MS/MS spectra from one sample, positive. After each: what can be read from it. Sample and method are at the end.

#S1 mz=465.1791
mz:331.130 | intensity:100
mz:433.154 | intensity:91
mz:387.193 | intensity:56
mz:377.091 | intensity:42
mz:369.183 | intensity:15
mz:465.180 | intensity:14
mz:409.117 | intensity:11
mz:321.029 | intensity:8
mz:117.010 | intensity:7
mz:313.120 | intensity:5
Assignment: Ranked ion formulas (unconfirmed): C20H35O8P2+ (score 0.63, explains 100%). The first would be C20H34O8P2 as [M+H]+. Assuming C20H35O8P2+: fragment formulas: 433.154 C19H31O7P2+, 409.117 C16H27O8P2+, 377.091 C15H23O7P2+, 369.183 C19H30O5P+, 321.029 C11H15O7P2+, 313.120 C15H22O5P+. Losses from the precursor: CH4O to 433.154, C4H8 to 409.117. Retention time: 8.8 min.

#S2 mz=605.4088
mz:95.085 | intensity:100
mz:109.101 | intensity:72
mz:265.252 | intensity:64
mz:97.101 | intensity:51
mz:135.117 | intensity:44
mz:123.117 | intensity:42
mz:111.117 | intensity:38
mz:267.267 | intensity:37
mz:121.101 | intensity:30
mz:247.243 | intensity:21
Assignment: Ranked ion formulas (unconfirmed): C41H53N2O2+ (score 0.17, explains 88%). Fragments with one fitting formula: 135.117 C10H15+, 123.117 C9H15+, 121.101 C9H13+, 111.117 C8H15+, 109.101 C8H13+, 97.101 C7H13+, 95.085 C7H11+. Retention time: 10.5 min.

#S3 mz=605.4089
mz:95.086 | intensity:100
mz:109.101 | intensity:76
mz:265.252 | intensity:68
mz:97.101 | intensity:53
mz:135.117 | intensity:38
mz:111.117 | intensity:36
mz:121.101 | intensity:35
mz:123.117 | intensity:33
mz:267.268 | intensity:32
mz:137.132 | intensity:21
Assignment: Fragments with one fitting formula: 137.132 C10H17+, 135.117 C10H15+, 123.117 C9H15+, 121.101 C9H13+, 111.117 C8H15+, 109.101 C8H13+, 97.101 C7H13+, 95.086 C7H11+. Retention time: 11.5 min.

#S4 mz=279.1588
mz:95.086 | intensity:100 | ion:C7H11+
mz:149.023 | intensity:81 | ion:C8H5O3+
mz:109.101 | intensity:69 | ion:C8H13+
mz:123.117 | intensity:66 | ion:C9H15+
mz:137.132 | intensity:54 | ion:C10H17+
mz:261.220 | intensity:32
mz:209.153 | intensity:29 | ion:C13H21O2+ (loss of C3H2O2)
mz:173.132 | intensity:27 | ion:C13H17+
mz:151.148 | intensity:25 | ion:C11H19+
mz:195.138 | intensity:23 | ion:C12H19O2+ (loss of C4H4O2)
Assignment: Ion C16H23O4+, likely [M+H]+ of C16H22O4; structure open. Likely class: Benzene and substituted derivatives. Confidence 0.95. Retention time: 9.3 min.
Structure candidates for C16H22O4 [M+H]+, most likely first: Dibutyl phthalate, CCCCOC(=O)c1ccccc1C(=O)OCCCC (0.30) | Diisobutyl phthalate, CC(C)COC(=O)c1ccccc1C(=O)OCC(C)C (0.10) | MEHP, CCCCC(CC)COC(=O)c1ccccc1C(=O)O (0.04) | not listed (0.56)

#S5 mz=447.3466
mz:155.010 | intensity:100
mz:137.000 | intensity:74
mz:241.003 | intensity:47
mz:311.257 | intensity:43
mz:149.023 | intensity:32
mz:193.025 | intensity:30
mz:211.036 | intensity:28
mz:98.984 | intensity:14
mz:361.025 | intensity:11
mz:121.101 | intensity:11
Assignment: Fragments with one fitting formula: 121.101 C9H13+. Retention time: 11.2 min.

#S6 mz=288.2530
mz:106.086 | intensity:100 | ion:C4H12NO2+
mz:227.200 | intensity:40 | ion:C14H27O2+ (loss of C2H7NO)
mz:288.252 | intensity:13 | ion:C16H34NO3+ (precursor)
mz:178.071 | intensity:12
mz:177.067 | intensity:5
mz:270.243 | intensity:4 | ion:C16H32NO2+ (loss of H2O)
Assignment: [M+H]+ of C16H33NO3; probably Lauryl diethanolamide, CCCCCCCCCCCC(=O)N(CCO)CCO or a near isomer. Likely class: Fatty Acyls. Confidence 0.83. Retention time: 9.7 min.
Structure candidates for C16H33NO3 [M+H]+, most likely first: Lauryl diethanolamide, CCCCCCCCCCCC(=O)N(CCO)CCO (0.43) | not listed (0.57)

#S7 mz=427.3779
mz:111.044 | intensity:100 | ion:C6H7O2+
mz:129.054 | intensity:81 | ion:C6H9O3+
mz:101.060 | intensity:43 | ion:C5H9O2+
mz:269.212 | intensity:13 | ion:C16H29O3+
mz:409.224 | intensity:8
mz:147.065 | intensity:7 | ion:C6H11O4+
Assignment: Ion C26H51O4+, likely [M+H]+ of C26H50O4; structure open. Likely class: Fatty Acyls. Confidence 0.99. Retention time: 9.7 min.
Structure candidates for C26H50O4 [M+H]+, most likely first: bis(8-methylnonyl) hexanedioate, CC(C)CCCCCCCOC(=O)CCCCC(=O)OCCCCCCCC(C)C (0.21) | didecyl hexanedioate, CCCCCCCCCCOC(=O)CCCCC(=O)OCCCCCCCCCC (0.08) | bis(5-methyl-2-propan-2-ylhexyl) hexanedioate, CC(C)CCC(COC(=O)CCCCC(=O)OCC(CCC(C)C)C(C)C)C(C)C (0.03) | not listed (0.68)

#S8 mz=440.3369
mz:440.336 | intensity:100 | ion:C25H46NO5+ (precursor)
mz:145.049 | intensity:22 | ion:C6H9O4+
mz:95.086 | intensity:19 | ion:C7H11+
mz:144.102 | intensity:19 | ion:C7H14NO2+
mz:109.101 | intensity:11 | ion:C8H13+
mz:121.101 | intensity:11 | ion:C9H13+
mz:135.117 | intensity:8 | ion:C10H15+
mz:123.117 | intensity:7 | ion:C9H15+
mz:103.039 | intensity:6 | ion:C4H7O3+
mz:107.085 | intensity:5 | ion:C8H11+
Assignment: Ion C25H46NO5+, likely [M+H]+ of C25H45NO5; structure open. Confidence 0.87. Retention time: 11.6 min.
Structure candidates for C25H45NO5 [M+H]+, most likely first: CCCCCC=CCC=CCCCCCC(O)CC(=O)OC(CCC(=O)[O-])[N+](C)(C)C (in silico) (0.17) | not listed (0.83)

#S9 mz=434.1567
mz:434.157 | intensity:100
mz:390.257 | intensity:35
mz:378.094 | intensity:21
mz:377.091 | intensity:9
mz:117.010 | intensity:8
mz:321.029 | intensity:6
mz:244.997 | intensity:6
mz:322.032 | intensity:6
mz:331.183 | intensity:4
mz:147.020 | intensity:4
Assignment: Ion formula probably C23H25NNaO6+. Retention time: 8.3 min.

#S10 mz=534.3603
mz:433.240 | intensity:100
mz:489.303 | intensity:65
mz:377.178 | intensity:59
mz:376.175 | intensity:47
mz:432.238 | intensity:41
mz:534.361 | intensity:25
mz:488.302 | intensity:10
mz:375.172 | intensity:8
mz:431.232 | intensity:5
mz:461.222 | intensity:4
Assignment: Ranked ion formulas (unconfirmed): C31H52NO4S+ (score 0.19, explains 43%). Losses from the precursor: C2H7N to 489.303. Retention time: 10.3 min.

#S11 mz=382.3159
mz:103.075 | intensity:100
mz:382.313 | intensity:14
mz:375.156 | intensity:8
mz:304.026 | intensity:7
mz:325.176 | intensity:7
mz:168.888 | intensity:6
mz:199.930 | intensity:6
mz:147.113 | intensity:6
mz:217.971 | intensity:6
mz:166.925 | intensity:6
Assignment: Fragments with one fitting formula: 147.113 C6H15N2O2+, 103.075 C5H11O2+. Retention time: 11.7 min.

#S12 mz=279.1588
mz:149.023 | intensity:100 | ion:C8H5O3+
mz:95.086 | intensity:17 | ion:C7H11+
mz:261.220 | intensity:14
mz:109.101 | intensity:13 | ion:C8H13+
mz:123.116 | intensity:10 | ion:C9H15+
mz:201.045 | intensity:8
mz:147.117 | intensity:7 | ion:C11H15+
mz:121.101 | intensity:7 | ion:C9H13+
mz:137.096 | intensity:7 | ion:C9H13O+
mz:163.147 | intensity:6 | ion:C12H19+
Assignment: Ion C16H23O4+, likely [M+H]+ of C16H22O4; structure open. Likely class: Benzene and substituted derivatives. Confidence 0.95. Retention time: 11.9 min.
Structure candidates for C16H22O4 [M+H]+, most likely first: Dibutyl phthalate, CCCCOC(=O)c1ccccc1C(=O)OCCCC (0.20) | Diisobutyl phthalate, CC(C)COC(=O)c1ccccc1C(=O)OCC(C)C (0.11) | MEHP, CCCCC(CC)COC(=O)c1ccccc1C(=O)O (0.06) | Octyl hydrogen phthalate, CCCCCCCCOC(=O)c1ccccc1C(=O)O (0.04) | not listed (0.59)

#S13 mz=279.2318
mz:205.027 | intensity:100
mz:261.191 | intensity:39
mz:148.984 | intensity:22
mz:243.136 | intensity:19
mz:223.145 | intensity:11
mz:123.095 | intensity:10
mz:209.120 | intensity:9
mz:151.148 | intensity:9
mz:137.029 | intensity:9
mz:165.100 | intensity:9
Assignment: The ion is C18H31O2+. This scan alone may not settle the call. Some main peaks are unassigned, so the spectrum may be mixed. Retention time: 10.9 min.

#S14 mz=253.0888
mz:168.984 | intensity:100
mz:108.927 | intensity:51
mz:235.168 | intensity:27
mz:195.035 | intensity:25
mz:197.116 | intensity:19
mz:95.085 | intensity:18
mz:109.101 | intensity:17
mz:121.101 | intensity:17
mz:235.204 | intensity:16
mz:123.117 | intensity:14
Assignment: Fragments with one fitting formula: 123.117 C9H15+, 121.101 C9H13+, 109.101 C8H13+, 95.085 C7H11+. Retention time: 9.0 min.

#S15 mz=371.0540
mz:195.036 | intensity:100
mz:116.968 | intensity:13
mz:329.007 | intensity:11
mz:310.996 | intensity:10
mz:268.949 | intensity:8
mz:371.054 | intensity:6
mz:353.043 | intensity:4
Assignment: Likely metal adduct ion. This scan alone may not settle the call. Confidence 0.76. Retention time: 9.4 min.

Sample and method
Sample origin: Mus musculus
Acquired on: LTQ Orbitrap Velos Pro
Study design: Lipidomics of mouse lung after infection with wild-type or mutant H7N9 influenza virus, compared with mock inoculation. Lungs were collected at 1, 2, 4 and 7 days after infection with about 5 biological replicates per group.
Material: lung
Time: 7 days
Method: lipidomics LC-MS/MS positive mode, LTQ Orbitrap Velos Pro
Treatment: mock inoculation (PBS)
Study: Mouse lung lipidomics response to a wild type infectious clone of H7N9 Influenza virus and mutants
